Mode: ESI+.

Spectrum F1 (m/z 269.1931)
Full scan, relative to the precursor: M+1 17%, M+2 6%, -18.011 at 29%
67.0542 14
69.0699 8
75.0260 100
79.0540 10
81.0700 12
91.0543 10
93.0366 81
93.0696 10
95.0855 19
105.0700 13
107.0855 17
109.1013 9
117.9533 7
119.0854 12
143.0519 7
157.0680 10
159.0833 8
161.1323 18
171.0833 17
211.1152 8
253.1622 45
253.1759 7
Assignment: Formula candidates: C16H29OS+, score 0.79. Under C16H29OS+: peaks explained: 253.1622 C15H25OS+, 211.1152 C12H19OS+, 171.0833 C9H15OS+, 161.1323 C12H17+, 159.0833 C8H15OS+, 157.0680 C8H13OS+, 143.0519 C7H11OS+, 119.0854 C9H11+, 109.1013 C8H13+, 107.0855 C8H11+, 105.0700 C8H9+, 95.0855 C7H11+, 93.0696 C7H9+, 93.0366 C3H9OS+, 91.0543 C7H7+, 81.0700 C6H9+, 79.0540 C6H7+, 75.0260 C3H7S+, 69.0699 C5H9+, 67.0542 C5H7+. RT = 426 s Energy setting: 35.

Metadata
Organism: Homo sapiens
Instrument: Thermo Orbitrap Fusion Lumos Tribrid
Material: pre-infusion CD19 CAR-T cells
Clinical group: leukemia
Method: reversed-phase positive mode
Sample: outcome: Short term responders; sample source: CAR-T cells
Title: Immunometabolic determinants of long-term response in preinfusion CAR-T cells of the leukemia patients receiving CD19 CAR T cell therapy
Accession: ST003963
